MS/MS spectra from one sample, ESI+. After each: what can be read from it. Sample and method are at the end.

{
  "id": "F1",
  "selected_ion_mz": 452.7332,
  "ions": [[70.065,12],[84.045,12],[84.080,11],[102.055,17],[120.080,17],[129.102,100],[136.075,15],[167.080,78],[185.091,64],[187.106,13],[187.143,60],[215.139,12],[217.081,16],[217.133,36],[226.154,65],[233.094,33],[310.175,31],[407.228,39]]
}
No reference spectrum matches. Formula: undetermined. Low-mass fragments fit 102.055 C4H8NO2+, 84.080 C5H10N+, 84.045 C4H6NO+, 70.065 C4H8N+. Observed at 3.4 min.

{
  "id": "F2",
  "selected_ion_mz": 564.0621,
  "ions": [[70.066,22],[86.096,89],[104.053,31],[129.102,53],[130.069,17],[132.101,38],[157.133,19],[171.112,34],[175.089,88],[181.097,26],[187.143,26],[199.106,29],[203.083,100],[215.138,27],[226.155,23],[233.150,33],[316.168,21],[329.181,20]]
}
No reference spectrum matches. Formula: undetermined. Low-mass fragments fit 86.096 C5H12N+, 70.066 C4H8N+. Commonly read as 86.096 (leucine or isoleucine immonium), 70.066 (proline immonium), though other structures fit. Observed at 3.4 min.

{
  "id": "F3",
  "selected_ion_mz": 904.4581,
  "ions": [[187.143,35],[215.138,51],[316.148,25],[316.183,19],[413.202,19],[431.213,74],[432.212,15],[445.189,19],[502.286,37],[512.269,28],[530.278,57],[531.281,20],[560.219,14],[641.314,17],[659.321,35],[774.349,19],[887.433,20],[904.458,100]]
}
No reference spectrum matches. Formula: undetermined. Precursor loses NH3 to 887.433. Observed at 3.4 min.

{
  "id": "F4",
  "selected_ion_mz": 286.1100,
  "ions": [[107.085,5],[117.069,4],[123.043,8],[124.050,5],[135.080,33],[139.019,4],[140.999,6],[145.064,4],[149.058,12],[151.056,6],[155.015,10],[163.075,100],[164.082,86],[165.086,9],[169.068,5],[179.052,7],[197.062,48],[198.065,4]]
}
Best ion formula, uncertain: C9H20NO9+. The call may need more than this one scan. Some main peaks are unassigned, so the spectrum may be mixed. Observed at 3.4 min.

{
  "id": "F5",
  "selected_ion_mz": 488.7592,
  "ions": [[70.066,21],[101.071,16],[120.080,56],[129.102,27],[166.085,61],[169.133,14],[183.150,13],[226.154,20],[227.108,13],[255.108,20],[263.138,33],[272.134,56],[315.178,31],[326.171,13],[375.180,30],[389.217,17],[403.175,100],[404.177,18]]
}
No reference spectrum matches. Formula: undetermined. Low-mass fragments fit 101.071 C4H9N2O+, 70.066 C4H8N+. Commonly read as 70.066 (proline immonium), though other structures fit. Observed at 3.4 min.

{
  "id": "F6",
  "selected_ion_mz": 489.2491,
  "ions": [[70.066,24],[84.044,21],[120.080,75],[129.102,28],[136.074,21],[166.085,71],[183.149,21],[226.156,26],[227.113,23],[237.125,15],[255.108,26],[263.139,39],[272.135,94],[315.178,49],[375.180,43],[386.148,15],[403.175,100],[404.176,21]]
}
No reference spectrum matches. Formula: undetermined. Low-mass fragments fit 70.066 C4H8N+. Commonly read as 70.066 (proline immonium), though other structures fit. Observed at 3.4 min.

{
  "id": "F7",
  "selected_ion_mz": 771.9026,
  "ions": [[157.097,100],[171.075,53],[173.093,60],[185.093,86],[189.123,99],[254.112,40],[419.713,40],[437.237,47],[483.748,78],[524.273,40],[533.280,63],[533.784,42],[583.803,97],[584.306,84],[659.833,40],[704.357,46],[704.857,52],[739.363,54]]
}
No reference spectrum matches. Formula: undetermined. Observed at 3.4 min.

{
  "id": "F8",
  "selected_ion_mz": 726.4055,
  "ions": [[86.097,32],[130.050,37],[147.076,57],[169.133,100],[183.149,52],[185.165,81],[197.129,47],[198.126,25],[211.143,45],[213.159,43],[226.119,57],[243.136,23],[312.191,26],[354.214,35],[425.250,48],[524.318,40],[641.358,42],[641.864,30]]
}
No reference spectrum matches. Formula: undetermined. Low-mass fragments fit 86.097 C5H12N+. Commonly read as 86.097 (leucine or isoleucine immonium), though other structures fit. Observed at 3.4 min.

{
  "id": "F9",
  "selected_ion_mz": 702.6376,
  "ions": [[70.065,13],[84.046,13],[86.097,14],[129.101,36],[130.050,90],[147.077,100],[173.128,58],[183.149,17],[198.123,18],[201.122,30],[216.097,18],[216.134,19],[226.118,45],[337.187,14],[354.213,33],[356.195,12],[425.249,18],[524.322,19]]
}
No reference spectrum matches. Formula: undetermined. Low-mass fragments fit 86.097 C5H12N+, 84.046 C4H6NO+, 70.065 C4H8N+. Observed at 3.5 min.

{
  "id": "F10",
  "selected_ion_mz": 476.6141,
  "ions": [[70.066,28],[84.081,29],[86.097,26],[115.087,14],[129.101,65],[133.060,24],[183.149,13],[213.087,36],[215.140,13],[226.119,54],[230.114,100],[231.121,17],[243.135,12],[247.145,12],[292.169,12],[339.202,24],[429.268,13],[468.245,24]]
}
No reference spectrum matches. Formula: undetermined. Low-mass fragments fit 115.087 C5H11N2O+, 86.097 C5H12N+, 84.081 C5H10N+, 70.066 C4H8N+. Commonly read as 86.097 (leucine or isoleucine immonium), 84.081 (lysine or pipecolate immonium), 70.066 (proline immonium), though other structures fit. Observed at 3.5 min.

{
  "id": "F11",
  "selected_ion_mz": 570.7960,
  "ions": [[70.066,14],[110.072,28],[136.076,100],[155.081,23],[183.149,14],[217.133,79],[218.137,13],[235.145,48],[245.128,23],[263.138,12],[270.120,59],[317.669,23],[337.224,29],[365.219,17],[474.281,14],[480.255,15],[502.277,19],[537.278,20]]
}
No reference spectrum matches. Formula: undetermined. Low-mass fragments fit 70.066 C4H8N+. Observed at 3.5 min.

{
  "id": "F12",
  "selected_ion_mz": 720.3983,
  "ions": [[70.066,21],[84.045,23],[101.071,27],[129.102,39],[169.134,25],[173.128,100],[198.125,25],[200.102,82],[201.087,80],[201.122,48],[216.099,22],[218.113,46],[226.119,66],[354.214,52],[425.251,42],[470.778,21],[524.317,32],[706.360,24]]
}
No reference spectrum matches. Formula: undetermined. Low-mass fragments fit 101.071 C4H9N2O+, 84.045 C4H6NO+, 70.066 C4H8N+. Commonly read as 84.045 (glutamate or glutamine fragment), 70.066 (proline immonium), though other structures fit. Observed at 3.5 min.

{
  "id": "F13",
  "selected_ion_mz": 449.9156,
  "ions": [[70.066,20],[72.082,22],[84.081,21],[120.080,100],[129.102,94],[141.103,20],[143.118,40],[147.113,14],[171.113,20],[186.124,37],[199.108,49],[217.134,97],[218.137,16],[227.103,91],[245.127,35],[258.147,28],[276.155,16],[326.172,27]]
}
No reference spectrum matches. Formula: undetermined. Low-mass fragments fit 84.081 C5H10N+, 72.082 C4H10N+, 70.066 C4H8N+. Commonly read as 84.081 (lysine or pipecolate immonium), 70.066 (proline immonium), though other structures fit. Observed at 3.5 min.

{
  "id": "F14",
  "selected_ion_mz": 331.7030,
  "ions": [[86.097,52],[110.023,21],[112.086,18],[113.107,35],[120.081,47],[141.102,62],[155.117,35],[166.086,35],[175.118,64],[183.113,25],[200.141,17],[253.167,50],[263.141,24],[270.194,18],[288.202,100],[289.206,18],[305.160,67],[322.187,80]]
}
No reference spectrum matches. Formula: undetermined. Low-mass fragments fit 113.107 C6H13N2+, 86.097 C5H12N+. Commonly read as 86.097 (leucine or isoleucine immonium), though other structures fit. Observed at 3.5 min.

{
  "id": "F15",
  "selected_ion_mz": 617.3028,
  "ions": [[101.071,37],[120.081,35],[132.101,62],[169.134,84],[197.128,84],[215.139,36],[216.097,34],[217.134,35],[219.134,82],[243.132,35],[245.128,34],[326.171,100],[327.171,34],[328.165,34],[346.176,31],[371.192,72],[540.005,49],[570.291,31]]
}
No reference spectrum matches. Formula: undetermined. Low-mass fragments fit 101.071 C4H9N2O+. Observed at 3.5 min.

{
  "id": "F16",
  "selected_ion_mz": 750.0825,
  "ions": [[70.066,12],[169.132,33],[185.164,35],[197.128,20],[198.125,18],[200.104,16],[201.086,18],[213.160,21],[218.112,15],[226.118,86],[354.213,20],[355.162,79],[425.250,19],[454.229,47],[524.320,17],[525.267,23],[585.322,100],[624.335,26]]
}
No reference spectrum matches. Formula: undetermined. Low-mass fragments fit 70.066 C4H8N+. Observed at 3.5 min.

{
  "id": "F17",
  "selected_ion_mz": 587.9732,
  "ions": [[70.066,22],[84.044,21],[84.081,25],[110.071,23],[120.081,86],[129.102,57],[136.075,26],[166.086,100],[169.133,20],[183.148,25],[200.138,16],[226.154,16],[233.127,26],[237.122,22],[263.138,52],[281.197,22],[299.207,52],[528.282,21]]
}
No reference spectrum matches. Formula: undetermined. Low-mass fragments fit 84.081 C5H10N+, 70.066 C4H8N+. Commonly read as 84.081 (lysine or pipecolate immonium), 70.066 (proline immonium), though other structures fit. Observed at 3.5 min.

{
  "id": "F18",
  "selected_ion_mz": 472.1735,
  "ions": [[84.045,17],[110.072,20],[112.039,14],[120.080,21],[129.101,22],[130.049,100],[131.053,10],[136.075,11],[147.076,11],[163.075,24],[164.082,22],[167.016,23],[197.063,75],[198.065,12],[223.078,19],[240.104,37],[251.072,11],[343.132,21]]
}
Likely formula C20H29N3O8S ([M+H]+, ion C20H30N3O8S+). Class: Carboxylic acids and derivatives. A better scan would help confirm this. Observed at 3.5 min.
Structure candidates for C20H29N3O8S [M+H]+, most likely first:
CC(C)(C)c1cc(O)c(SCC(NC(=O)CCC(N)C(=O)O)C(=O)NCC(=O)O)cc1O (0.11)
not listed (0.89)
Peak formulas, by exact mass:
84.045: C4H6NO+
110.072: C5H8N3+
112.039: C5H6NO2+
130.049: C5H8NO3+
136.075: C8H10NO+
147.076: C5H11N2O3+
163.075: C10H11O2+
164.082: C8H10N3O+
167.016: C8H7O2S+
197.063: C10H13O2S+
343.132: C15H23N2O5S+

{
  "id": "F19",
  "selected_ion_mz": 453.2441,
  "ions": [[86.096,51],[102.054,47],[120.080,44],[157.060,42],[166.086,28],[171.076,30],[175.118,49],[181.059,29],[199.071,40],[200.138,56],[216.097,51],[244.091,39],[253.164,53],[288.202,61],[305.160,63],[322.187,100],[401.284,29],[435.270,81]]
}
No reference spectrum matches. Formula: undetermined. Low-mass fragments fit 102.054 C4H8NO2+, 86.096 C5H12N+. Commonly read as 86.096 (leucine or isoleucine immonium), though other structures fit. Observed at 3.6 min.

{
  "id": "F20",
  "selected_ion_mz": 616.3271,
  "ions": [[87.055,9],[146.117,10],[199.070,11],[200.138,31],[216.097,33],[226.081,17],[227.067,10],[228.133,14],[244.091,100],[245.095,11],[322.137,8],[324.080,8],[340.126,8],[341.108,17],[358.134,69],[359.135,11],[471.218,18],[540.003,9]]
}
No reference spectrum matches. Formula: undetermined. Low-mass fragments fit 87.055 C3H7N2O+. Observed at 3.6 min.

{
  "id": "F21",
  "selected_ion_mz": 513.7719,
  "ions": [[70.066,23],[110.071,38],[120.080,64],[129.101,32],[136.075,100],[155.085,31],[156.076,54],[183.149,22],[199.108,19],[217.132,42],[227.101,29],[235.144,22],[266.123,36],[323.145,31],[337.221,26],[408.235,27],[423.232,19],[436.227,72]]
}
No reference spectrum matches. Formula: undetermined. Low-mass fragments fit 70.066 C4H8N+. Commonly read as 70.066 (proline immonium), though other structures fit. Observed at 3.6 min.

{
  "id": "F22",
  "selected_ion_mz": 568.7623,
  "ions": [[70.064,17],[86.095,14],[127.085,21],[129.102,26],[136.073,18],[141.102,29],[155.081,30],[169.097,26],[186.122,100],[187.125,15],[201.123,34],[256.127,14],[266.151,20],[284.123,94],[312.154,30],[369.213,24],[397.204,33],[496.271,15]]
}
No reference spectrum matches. Formula: undetermined. Low-mass fragments fit 86.095 C5H12N+, 70.064 C4H8N+. Commonly read as 70.064 (proline immonium), though other structures fit. Observed at 3.6 min.

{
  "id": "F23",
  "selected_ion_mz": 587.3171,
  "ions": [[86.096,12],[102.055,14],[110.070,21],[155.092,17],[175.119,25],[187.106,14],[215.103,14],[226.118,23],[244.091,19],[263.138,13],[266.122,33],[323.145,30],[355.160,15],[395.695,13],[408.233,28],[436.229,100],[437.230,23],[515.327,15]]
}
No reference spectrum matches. Formula: undetermined. Low-mass fragments fit 102.055 C4H8NO2+, 86.096 C5H12N+. Observed at 3.6 min.

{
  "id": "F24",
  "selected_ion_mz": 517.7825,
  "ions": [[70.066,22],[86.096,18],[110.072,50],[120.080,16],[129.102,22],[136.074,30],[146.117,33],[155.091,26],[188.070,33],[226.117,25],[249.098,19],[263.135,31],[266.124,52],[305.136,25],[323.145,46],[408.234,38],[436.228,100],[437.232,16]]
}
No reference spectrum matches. Formula: undetermined. Low-mass fragments fit 86.096 C5H12N+, 70.066 C4H8N+. Commonly read as 86.096 (leucine or isoleucine immonium), 70.066 (proline immonium), though other structures fit. Observed at 3.6 min.

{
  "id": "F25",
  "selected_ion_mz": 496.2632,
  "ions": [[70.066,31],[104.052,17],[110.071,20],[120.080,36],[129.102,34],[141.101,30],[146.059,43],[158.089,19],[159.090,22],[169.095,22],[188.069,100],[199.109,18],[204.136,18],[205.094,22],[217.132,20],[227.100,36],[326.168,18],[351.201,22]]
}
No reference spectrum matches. Formula: undetermined. Low-mass fragments fit 70.066 C4H8N+. Commonly read as 70.066 (proline immonium), though other structures fit. Observed at 3.6 min.

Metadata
Sample origin: Mus musculus
MS platform: impact
Preparation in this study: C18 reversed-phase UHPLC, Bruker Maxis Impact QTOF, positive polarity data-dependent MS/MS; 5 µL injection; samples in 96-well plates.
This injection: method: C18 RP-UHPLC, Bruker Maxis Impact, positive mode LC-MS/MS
